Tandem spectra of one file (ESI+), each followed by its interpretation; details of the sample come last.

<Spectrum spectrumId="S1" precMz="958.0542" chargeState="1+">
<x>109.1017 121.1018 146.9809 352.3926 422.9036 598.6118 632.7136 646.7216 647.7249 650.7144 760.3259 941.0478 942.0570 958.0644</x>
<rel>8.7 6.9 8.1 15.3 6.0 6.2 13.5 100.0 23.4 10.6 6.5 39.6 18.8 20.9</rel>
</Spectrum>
By mass alone: 121.1018 C9H13+, 109.1017 C8H13+. No confident formula. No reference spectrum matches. RT = 4583 s

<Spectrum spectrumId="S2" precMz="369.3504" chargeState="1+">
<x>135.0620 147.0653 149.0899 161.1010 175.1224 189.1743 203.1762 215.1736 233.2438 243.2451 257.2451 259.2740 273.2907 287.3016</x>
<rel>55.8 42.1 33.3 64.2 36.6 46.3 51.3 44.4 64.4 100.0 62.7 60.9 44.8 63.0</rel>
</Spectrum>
Ion formula C27H45+; adduct and structure open. This scan alone may not settle the call. Much of the strong signal is not assigned to this ion. RT = 4456 s

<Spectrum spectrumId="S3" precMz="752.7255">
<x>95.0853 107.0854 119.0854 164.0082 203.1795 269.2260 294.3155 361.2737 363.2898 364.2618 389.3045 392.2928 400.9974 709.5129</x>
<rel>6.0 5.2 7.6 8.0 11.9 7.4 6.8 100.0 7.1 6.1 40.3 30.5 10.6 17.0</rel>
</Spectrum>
Tentative composition C51H94NO2+. This scan alone may not settle the call. RT = 4536 s

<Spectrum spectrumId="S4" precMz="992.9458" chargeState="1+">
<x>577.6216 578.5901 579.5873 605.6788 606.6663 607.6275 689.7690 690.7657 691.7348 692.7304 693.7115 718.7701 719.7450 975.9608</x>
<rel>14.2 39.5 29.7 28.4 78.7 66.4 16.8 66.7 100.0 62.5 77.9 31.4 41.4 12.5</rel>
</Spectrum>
Tentative composition C63H124NO6+. What was isolated is the M+2 isotope of that ion. (p = 0.68). RT = 4452 s

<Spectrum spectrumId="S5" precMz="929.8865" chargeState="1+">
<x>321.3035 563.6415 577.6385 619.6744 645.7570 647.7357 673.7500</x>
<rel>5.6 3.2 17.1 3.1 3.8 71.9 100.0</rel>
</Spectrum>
Tentative composition C61H117O5+. This ion alone may not settle the call. Much of the strong signal is not assigned to this ion. RT = 4443 s

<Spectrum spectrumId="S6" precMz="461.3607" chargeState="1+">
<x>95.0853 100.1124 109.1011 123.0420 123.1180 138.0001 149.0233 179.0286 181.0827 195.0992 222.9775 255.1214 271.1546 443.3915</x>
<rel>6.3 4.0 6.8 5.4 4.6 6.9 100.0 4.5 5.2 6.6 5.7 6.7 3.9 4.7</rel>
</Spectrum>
Likely formula C29H48O4 ([M+H]+, ion C29H49O4+). This scan alone may not settle the call. (p = 0.74). RT = 4504 s.
Structure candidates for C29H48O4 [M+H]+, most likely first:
  1-O-decyl 2-O-undecyl benzene-1,2-dicarboxylate, CCCCCCCCCCCOC(=O)c1ccccc1C(=O)OCCCCCCCCCC, p=0.09
  2-henicosoxycarbonylbenzoic acid, CCCCCCCCCCCCCCCCCCCCCOC(=O)c1ccccc1C(=O)O, p=0.05
  not listed, p=0.86
Assigned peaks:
  m/z 149.0233 C8H5O3+
  m/z 109.1011 C8H13+
  m/z 95.0853 C7H11+

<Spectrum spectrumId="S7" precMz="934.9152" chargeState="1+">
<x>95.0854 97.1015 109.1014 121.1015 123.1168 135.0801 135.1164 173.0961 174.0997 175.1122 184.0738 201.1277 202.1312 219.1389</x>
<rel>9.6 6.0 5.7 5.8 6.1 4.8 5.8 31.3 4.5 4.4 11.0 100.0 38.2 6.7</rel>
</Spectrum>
Tentative composition C60H120NO5+. RT = 4460 s.
Assigned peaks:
  m/z 219.1389 C14H19O2+
  m/z 201.1277 C14H17O+
  m/z 184.0738 C9H12O4+•
  m/z 175.1122 C12H15O+
  m/z 173.0961 C12H13O+
  m/z 135.1164 C10H15+
  m/z 135.0801 C9H11O+
  m/z 123.1168 C9H15+
  m/z 121.1015 C9H13+
  m/z 109.1014 C8H13+
  m/z 97.1015 C7H13+
  m/z 95.0854 C7H11+

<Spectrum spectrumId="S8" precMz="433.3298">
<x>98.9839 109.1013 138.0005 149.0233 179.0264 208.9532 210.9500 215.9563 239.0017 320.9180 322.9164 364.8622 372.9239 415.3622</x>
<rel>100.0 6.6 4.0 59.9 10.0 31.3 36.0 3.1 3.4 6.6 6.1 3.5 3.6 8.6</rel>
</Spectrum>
Tentative composition C27H45O4+. RT = 4559 s

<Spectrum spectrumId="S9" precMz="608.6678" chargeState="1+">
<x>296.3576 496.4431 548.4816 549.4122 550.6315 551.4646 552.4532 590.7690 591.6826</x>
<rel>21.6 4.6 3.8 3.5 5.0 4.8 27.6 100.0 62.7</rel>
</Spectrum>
Likely inorganic or metal-containing ion. (p = 0.80). RT = 4575 s

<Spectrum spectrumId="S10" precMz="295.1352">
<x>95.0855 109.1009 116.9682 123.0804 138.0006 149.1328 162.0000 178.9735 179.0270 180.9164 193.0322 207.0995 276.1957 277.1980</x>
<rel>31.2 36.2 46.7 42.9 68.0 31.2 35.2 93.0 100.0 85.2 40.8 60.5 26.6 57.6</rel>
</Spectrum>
By mass alone: 149.1328 C11H17+, 123.0804 C8H11O+, 109.1009 C8H13+, 95.0855 C7H11+. No confident formula. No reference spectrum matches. RT = 4549 s

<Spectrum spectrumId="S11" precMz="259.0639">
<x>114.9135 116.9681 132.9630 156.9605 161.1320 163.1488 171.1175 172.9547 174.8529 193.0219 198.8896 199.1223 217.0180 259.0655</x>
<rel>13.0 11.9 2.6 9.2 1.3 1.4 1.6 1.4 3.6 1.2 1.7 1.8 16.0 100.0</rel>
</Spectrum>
Precursor loses C3H6 to 217.0180. No confident formula. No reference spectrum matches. RT = 4565 s

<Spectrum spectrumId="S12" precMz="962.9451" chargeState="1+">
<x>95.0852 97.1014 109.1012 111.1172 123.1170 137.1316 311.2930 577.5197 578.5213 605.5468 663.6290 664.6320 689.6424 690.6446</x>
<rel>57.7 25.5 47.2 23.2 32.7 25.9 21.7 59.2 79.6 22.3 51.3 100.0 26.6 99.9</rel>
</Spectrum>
Tentative composition C62H124NO5+. This scan alone may not settle the call. RT = 4498 s

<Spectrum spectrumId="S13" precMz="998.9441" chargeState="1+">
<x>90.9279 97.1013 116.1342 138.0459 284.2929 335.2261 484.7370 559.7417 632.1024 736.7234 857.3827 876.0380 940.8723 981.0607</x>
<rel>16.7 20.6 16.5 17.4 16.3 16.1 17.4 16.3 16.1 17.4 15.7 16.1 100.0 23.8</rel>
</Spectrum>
Tentative composition C65H124NO5+. RT = 4466 s

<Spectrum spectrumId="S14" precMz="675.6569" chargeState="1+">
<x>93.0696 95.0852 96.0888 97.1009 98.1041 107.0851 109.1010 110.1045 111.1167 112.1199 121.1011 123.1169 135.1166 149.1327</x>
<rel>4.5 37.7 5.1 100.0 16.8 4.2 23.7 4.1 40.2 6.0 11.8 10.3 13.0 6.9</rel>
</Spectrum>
By mass alone: 149.1327 C11H17+, 135.1166 C10H15+, 123.1169 C9H15+, 121.1011 C9H13+, 111.1167 C8H15+, 109.1010 C8H13+, 97.1009 C7H13+, 95.0852 C7H11+. No confident formula. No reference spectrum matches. RT = 4448 s

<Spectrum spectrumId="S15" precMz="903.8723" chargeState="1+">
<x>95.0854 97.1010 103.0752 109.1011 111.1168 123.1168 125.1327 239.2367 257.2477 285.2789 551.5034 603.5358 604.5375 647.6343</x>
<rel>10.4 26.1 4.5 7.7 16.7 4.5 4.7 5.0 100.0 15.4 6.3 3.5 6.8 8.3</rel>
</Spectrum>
Tentative composition C59H115O5+. RT = 4447 s.
Assigned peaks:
  m/z 647.6343 C43H83O3+
  m/z 551.5034 C35H67O4+
  m/z 285.2789 C18H37O2+
  m/z 257.2477 C16H33O2+
  m/z 239.2367 C16H31O+
  m/z 125.1327 C9H17+
  m/z 123.1168 C9H15+
  m/z 111.1168 C8H15+
  m/z 109.1011 C8H13+
  m/z 103.0752 C5H11O2+
  m/z 97.1010 C7H13+
  m/z 95.0854 C7H11+

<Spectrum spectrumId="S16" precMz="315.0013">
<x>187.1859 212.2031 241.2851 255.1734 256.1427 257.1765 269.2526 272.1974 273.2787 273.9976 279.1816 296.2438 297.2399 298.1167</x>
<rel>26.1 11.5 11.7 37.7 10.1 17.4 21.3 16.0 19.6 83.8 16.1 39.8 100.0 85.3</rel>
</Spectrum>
Likely inorganic or metal-containing ion. This scan alone may not settle the call. (p = 0.77). RT = 4592 s

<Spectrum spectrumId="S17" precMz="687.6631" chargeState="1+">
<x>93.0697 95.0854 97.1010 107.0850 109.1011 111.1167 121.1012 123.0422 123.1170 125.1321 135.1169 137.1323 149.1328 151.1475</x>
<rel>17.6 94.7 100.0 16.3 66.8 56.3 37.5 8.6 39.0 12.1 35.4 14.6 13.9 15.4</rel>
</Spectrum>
Tentative formulas, best first: C46H87O3+ (score 0.85, explains 76%). The first would be C46H86O3 as [M+H]+. Assuming C46H87O3+: assigned ions: 151.1475 C11H19+, 149.1328 C11H17+, 137.1323 C10H17+, 135.1169 C10H15+, 125.1321 C9H17+, 123.1170 C9H15+, 121.1012 C9H13+, 111.1167 C8H15+, 109.1011 C8H13+, 107.0850 C8H11+, 97.1010 C7H13+, 95.0854 C7H11+, 93.0697 C7H9+. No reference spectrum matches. RT = 4469 s

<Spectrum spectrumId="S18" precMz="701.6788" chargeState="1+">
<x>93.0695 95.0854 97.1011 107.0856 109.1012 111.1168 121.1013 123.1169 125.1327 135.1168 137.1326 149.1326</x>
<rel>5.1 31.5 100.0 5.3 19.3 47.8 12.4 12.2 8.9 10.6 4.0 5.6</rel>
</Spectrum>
Tentative formulas, best first: C47H89O3+ (score 0.89, explains 97%). The first would be C47H88O3 as [M+H]+. Assuming C47H89O3+: main product ions: 149.1326 C11H17+, 137.1326 C10H17+, 135.1168 C10H15+, 125.1327 C9H17+, 123.1169 C9H15+, 121.1013 C9H13+, 111.1168 C8H15+, 109.1012 C8H13+, 107.0856 C8H11+, 97.1011 C7H13+, 95.0854 C7H11+, 93.0695 C7H9+. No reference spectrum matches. RT = 4475 s

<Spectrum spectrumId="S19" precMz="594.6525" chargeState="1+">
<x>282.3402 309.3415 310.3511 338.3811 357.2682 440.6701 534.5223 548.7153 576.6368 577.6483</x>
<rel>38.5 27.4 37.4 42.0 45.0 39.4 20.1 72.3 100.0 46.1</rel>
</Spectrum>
Ion formula C40H84NO+; adduct and structure open. This scan alone may not settle the call. RT = 4445 s

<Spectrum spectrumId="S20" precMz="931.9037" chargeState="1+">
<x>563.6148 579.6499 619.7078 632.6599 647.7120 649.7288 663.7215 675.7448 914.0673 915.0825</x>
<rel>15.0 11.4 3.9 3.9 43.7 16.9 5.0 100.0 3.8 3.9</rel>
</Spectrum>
Tentative composition C61H119O5+. This scan alone may not settle the call. Much of the strong signal is not assigned to this ion. RT = 4482 s

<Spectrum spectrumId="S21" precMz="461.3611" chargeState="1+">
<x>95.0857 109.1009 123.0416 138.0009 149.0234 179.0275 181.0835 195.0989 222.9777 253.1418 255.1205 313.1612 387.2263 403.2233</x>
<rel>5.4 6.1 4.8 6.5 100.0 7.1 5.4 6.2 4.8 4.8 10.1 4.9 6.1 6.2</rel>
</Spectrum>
Tentative composition C29H49O4+. (p = 0.72). RT = 4573 s.
Structure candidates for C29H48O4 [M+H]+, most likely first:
  1-O-decyl 2-O-undecyl benzene-1,2-dicarboxylate, CCCCCCCCCCCOC(=O)c1ccccc1C(=O)OCCCCCCCCCC, p=0.11
  2-henicosoxycarbonylbenzoic acid, CCCCCCCCCCCCCCCCCCCCCOC(=O)c1ccccc1C(=O)O, p=0.04
  not listed, p=0.85
Assigned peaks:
  m/z 149.0234 C8H5O3+
  m/z 109.1009 C8H13+
  m/z 95.0857 C7H11+

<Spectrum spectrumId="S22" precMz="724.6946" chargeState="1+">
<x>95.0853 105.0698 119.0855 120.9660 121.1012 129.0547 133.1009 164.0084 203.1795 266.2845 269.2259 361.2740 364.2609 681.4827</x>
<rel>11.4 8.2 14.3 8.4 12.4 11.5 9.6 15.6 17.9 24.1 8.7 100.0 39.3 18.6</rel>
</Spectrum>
Tentative composition C49H90NO2+. This scan alone may not settle the call. RT = 4495 s

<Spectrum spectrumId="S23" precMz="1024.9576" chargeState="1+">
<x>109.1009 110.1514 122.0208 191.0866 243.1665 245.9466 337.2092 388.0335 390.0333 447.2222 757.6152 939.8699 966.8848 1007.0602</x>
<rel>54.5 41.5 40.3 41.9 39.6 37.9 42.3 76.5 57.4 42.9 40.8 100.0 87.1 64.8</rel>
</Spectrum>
Tentative composition C67H126NO5+. This scan alone may not settle the call. RT = 4465 s

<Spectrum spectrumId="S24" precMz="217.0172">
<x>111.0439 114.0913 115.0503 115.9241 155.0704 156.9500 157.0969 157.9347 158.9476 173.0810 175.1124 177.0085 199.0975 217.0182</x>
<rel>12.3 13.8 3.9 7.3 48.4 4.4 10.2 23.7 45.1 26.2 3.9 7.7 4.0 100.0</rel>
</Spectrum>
No confident formula. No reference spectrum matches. RT = 4555 s

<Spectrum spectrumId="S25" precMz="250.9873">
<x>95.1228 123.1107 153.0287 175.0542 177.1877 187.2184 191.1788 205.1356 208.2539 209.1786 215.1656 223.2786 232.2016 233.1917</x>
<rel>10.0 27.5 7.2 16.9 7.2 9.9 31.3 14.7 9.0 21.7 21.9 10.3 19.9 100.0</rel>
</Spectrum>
Likely inorganic or metal-containing ion. This scan alone may not settle the call. (p = 0.78). RT = 4607 s

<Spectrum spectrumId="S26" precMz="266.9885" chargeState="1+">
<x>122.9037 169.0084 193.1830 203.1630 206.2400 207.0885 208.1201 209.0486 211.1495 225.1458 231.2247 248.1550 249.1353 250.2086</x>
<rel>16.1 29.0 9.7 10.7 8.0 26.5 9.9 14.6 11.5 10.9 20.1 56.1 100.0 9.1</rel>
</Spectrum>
Likely inorganic or metal-containing ion. This scan alone may not settle the call. (p = 0.78). RT = 4538 s

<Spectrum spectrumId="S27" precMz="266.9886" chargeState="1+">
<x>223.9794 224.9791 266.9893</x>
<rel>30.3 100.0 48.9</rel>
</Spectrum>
Likely inorganic or metal-containing ion. (p = 0.80). RT = 4603 s

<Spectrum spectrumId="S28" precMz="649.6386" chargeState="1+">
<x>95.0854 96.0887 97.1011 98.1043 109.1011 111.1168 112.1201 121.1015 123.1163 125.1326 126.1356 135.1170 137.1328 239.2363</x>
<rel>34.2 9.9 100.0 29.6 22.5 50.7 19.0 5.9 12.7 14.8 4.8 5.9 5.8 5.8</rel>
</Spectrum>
By mass alone: 137.1328 C10H17+, 135.1170 C10H15+, 125.1326 C9H17+, 123.1163 C9H15+, 121.1015 C9H13+, 111.1168 C8H15+, 109.1011 C8H13+, 97.1011 C7H13+, 95.0854 C7H11+. Tentative formulas, best first: C45H81N2+ (score 0.15, explains 64%). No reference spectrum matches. RT = 4447 s

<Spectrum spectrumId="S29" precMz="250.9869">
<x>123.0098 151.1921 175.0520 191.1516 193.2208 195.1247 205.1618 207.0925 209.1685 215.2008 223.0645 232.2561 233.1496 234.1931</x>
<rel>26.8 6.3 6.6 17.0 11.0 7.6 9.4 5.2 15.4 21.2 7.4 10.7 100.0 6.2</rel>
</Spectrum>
Likely inorganic or metal-containing ion. This scan alone may not settle the call. (p = 0.78). RT = 4539 s

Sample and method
Sample origin: Homo sapiens
Instrument: LTQ Orbitrap Velos
Material: Calu-3 2B4 cells
Time: 12 hours
Treatment: MERS-CoV delta16 mutant infection
Method: lipidomics, positive mode
Dataset: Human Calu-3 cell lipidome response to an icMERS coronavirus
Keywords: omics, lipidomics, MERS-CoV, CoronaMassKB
